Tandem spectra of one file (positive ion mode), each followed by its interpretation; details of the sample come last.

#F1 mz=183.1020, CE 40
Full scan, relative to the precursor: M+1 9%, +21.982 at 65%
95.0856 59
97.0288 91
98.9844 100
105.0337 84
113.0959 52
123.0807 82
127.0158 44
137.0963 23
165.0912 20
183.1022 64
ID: The ion is C10H15O3+. (p = 1.00). Elutes at 17.8 min.
Peak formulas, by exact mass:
- 95.0856 C7H11+
- 97.0288 C5H5O2+
- 105.0337 C7H5O+
- 113.0959 C7H13O+
- 123.0807 C8H11O+
- 137.0963 C9H13O+
- 165.0912 C10H13O2+
- 183.1022 C10H15O3+ (precursor)

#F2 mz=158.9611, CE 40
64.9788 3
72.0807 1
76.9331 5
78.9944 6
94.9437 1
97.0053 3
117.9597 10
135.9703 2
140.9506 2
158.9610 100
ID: The ion is CH5O5P2+. Another ion of the same compound would help confirm this. Elutes at 17.8 min.

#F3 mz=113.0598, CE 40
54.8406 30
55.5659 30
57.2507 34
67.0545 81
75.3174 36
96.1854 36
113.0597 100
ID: The ion is C6H9O2+. A better scan would help confirm this. The spectrum may be mixed. Elutes at 17.9 min.

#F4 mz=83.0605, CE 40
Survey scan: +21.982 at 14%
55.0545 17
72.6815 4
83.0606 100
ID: The ion is C4H7N2+. A better scan would help confirm this. Elutes at 17.9 min.

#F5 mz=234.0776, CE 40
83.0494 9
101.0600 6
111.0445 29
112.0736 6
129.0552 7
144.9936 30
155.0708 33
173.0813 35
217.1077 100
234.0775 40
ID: Tentative composition C7H17NNaO4S+. The spectrum may be mixed. Elutes at 17.9 min.

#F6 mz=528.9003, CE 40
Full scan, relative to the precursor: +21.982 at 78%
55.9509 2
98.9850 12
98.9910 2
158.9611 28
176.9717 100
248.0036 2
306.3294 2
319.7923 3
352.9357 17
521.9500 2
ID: Likely inorganic or metal-containing ion. (p = 0.80). Elutes at 18.0 min.

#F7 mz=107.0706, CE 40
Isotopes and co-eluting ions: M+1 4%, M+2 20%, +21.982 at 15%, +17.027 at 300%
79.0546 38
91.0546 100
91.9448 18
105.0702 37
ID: The ion is C4H11O3+. A better scan would help confirm this. Some main peaks are unassigned, so the spectrum may be mixed. Elutes at 18.0 min.

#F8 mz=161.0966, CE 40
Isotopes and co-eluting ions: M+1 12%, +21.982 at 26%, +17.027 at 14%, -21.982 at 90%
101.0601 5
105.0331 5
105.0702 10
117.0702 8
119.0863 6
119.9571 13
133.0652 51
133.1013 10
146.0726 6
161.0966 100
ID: The ion is C11H13O+. A better scan would help confirm this. (p = 0.97). Elutes at 18.0 min.
Peak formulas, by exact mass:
- 105.0331 C7H5O+
- 105.0702 C8H9+
- 117.0702 C9H9+
- 119.0863 C9H11+
- 133.0652 C9H9O+
- 133.1013 C10H13+
- 146.0726 C10H10O+•
- 161.0966 C11H13O+ (precursor)

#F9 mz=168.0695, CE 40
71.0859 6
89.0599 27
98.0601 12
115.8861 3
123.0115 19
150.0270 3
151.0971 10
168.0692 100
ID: Precursor loses C2H7N to 123.0115. Formula candidates: C5H14NO3S+ (score 0.78, explains 70%). Under C5H14NO3S+: peaks explained: 123.0115 C3H7O3S+, 98.0601 C5H8NO+, 89.0599 C4H9O2+, 71.0859 C5H11+. The spectrum may be mixed. Elutes at 18.0 min.

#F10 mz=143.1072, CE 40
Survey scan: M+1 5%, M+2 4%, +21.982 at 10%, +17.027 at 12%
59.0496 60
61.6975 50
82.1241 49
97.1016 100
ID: The ion is C8H15O2+. (p = 1.00). Elutes at 18.0 min.
Peak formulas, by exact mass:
- 59.0496 C3H7O+
- 97.1016 C7H13+

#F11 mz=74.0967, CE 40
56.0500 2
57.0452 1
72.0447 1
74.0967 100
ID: Tentative composition C4H12N+. Elutes at 18.0 min.

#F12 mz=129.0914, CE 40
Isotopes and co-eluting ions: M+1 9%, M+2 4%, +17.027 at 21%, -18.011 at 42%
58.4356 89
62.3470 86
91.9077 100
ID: The ion is C7H13O2+. A better scan would help confirm this. Some main peaks are unassigned, so the spectrum may be mixed. Elutes at 18.0 min.

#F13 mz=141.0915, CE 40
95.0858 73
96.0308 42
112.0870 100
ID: Tentative composition C8H13O2+. The spectrum may be mixed. Elutes at 18.0 min.

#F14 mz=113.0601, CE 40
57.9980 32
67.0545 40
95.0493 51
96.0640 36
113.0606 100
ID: Ion C6H9O2+, likely [M+H]+ of C6H8O2; structure open. (p = 0.78) The spectrum may be mixed. Elutes at 18.0 min.
Candidates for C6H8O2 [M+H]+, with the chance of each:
- Parasorbic acid, CC1CC=CC(=O)O1, p=34%
- not listed, p=66%
Peak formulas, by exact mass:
- 67.0545 C5H7+
- 95.0493 C6H7O+
- 113.0606 C6H9O2+ (precursor)

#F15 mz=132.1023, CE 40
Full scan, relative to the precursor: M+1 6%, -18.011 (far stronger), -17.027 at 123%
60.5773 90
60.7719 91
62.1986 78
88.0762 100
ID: The ion is C6H14NO2+. Another ion of the same compound would help confirm this. Some main peaks are unassigned, so the spectrum may be mixed. Elutes at 18.1 min.

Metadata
MS platform: Thermo Q Exactive HF-X Orbitrap
Method: positive ion data-dependent MS/MS
Run type: pooled QC
Sample: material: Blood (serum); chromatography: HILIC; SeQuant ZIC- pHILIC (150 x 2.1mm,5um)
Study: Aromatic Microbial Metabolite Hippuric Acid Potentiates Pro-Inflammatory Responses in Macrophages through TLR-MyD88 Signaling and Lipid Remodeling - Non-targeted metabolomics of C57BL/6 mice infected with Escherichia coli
